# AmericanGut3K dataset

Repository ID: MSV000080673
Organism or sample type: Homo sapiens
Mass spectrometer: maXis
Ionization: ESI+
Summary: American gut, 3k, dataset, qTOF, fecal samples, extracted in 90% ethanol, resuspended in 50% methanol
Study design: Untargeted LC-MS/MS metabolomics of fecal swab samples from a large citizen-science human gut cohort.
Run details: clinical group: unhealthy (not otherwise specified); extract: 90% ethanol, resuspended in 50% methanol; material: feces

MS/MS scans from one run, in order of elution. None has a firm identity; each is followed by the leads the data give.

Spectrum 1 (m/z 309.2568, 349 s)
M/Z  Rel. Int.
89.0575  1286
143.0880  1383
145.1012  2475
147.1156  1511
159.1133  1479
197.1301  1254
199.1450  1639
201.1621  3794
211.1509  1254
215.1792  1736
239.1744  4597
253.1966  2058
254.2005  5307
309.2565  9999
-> Tentative composition C23H33+. May be an in-source fragment.

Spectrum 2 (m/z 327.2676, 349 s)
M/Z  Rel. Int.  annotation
129.0908  1058
133.0884  1183
159.1148  1120
171.0089  809
185.0271  2490
239.1782  7304  C18H23+
240.1873  934
253.1902  1079
254.2019  9999  C19H26+•
255.2189  1183
309.2558  5952  C23H33+
310.2597  1452
311.2660  1307
327.2680  2428  C23H35O+ (precursor)
-> Tentative composition C23H35O+. (p = 0.81).
Ranked candidates for C23H34O [M+H]+: C=C1C=CCC23CCC4C(CCC5CC(O)CCC54C)C2CCC13 (0.15) | none of these (0.85)

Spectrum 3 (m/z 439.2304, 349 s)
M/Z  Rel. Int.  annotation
95.0857  488  C7H11+
121.0998  308
177.1625  882  C13H21+
178.1651  284
209.1262  159
261.3017  159
319.1873  931  C17H28NaO4+
377.2303  294  C20H34NaO5+
379.2086  1322  C19H32NaO6+
380.2161  388
402.2558  190
423.3307  170
437.2535  972
439.2320  9999  C21H36NaO8+ (precursor)
-> Tentative composition C21H36NaO8+. This scan alone may not settle the call. (p = 0.80)

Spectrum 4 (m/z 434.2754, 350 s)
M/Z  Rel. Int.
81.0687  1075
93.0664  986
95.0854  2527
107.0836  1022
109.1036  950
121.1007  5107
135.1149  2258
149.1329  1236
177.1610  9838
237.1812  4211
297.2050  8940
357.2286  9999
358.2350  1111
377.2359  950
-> Composition C21H40NO8+; not identified further. This scan alone may not settle the call.

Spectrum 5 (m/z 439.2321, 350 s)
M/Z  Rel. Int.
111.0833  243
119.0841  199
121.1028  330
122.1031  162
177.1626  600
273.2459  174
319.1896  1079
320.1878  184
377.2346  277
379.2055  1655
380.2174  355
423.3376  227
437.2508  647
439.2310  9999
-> Tentative composition C21H36NaO8+. This scan alone may not settle the call.

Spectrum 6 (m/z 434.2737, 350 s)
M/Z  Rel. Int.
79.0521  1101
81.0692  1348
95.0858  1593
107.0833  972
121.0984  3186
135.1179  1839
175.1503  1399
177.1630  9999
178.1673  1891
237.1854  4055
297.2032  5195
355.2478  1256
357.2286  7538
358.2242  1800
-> Tentative composition C21H40NO8+. This scan alone may not settle the call.

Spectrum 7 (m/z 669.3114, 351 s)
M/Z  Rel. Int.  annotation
89.0586  649  C4H9O2+
133.0864  1178  C6H13O3+
188.1047  794
227.1793  3340  C17H23+
228.1874  709  C17H24+•
288.2038  606
327.1984  615
345.2116  632
549.2639  1110  C27H42NaO10+
550.2685  717
607.3066  1042  C30H48NaO11+
609.2914  2220  C31H45O12+
667.3293  1511
669.3113  9999  C31H50NaO14+ (precursor)
-> Tentative composition C31H50NaO14+. This scan alone may not settle the call. (p = 0.81)

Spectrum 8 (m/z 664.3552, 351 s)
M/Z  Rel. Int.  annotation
89.0585  1722
124.0800  1505
129.0699  1321  C10H9+
133.0871  4482
171.1181  2007
177.1092  2441
227.1791  9999  C17H23+
287.1966  3393
327.1952  1922  C21H27O3+
347.2211  1722  C21H31O4+
585.3282  1755  C30H49O11+
587.3106  4465
588.3103  2959  C29H48O12+•
664.3644  1739
-> Tentative composition C31H54NO14+. This ion alone may not settle the call. (p = 0.78)

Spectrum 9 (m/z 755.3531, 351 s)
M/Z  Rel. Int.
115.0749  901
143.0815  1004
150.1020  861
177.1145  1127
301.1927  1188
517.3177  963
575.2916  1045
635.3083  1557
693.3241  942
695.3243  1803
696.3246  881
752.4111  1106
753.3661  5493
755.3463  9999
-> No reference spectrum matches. No confident formula. Mass differences fit C6H12O6 to 575.2916. By mass alone: 150.1020 C8H12N3+.

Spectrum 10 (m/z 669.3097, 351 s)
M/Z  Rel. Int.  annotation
89.0576  397
133.0853  412  C6H13O3+
185.1328  421  C14H17+
227.1783  1365  C17H23+
327.1960  592  C21H27O3+
341.2137  487
345.2136  358
429.2247  436  C23H34NaO6+
489.2448  388  C25H38NaO8+
549.2651  944
609.2905  688  C31H45O12+
610.2925  610  C29H47NaO12+•
667.3289  724
669.3094  9999  C31H50NaO14+ (precursor)
-> Tentative composition C31H50NaO14+. This scan alone may not settle the call. (p = 0.81)

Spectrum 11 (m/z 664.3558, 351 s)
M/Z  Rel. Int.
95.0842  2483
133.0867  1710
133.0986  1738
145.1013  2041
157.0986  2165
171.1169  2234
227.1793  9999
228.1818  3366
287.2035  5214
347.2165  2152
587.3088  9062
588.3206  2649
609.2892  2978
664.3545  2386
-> Tentative composition C31H54NO14+. This ion alone may not settle the call.

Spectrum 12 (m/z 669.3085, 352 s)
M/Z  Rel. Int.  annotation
121.1004  273  C9H13+
145.1006  358  C11H13+
171.1169  440  C13H15+
227.1796  1187  C17H23+
228.1871  396  C17H24+•
341.2173  367  C15H33O8+
489.2477  573
549.2661  578
550.2752  312
589.3153  266
609.2840  1861  C29H46NaO12+
610.2885  694
667.3318  834
669.3105  9999  C31H50NaO14+ (precursor)
-> Tentative composition C31H50NaO14+. (p = 0.71)

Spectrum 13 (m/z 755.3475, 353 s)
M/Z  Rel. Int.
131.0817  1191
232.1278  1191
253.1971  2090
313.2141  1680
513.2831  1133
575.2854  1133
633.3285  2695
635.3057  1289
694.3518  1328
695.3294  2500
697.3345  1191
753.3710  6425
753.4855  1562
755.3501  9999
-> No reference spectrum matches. No confident formula. Mass differences fit C6H12O6 to 575.2854.

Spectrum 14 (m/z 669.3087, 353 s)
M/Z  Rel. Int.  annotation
89.0577  395
95.0857  212  C7H11+
129.0680  275
147.1187  223
171.1164  288  C13H15+
227.1781  1186  C17H23+
228.1823  659
229.1823  209
489.2467  607  C25H38NaO8+
549.2653  479
609.2925  1791  C31H45O12+
610.2877  550
667.3242  607
669.3090  9999  C31H50NaO14+ (precursor)
-> Tentative composition C31H50NaO14+. This scan alone may not settle the call. (p = 0.81)

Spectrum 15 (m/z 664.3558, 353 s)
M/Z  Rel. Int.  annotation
95.0846  814  C7H11+
119.0841  825
133.0904  960
157.0997  1127
171.1161  1117  C13H15+
227.1787  9999  C17H23+
228.1826  1523
287.2053  1983
347.2293  835
359.2216  877  C22H31O4+
527.2803  887
549.2685  918  C29H41O10+
587.3058  4531  C29H47O12+
588.3167  1148
-> Tentative composition C31H54NO14+. This ion alone may not settle the call. (p = 0.67)
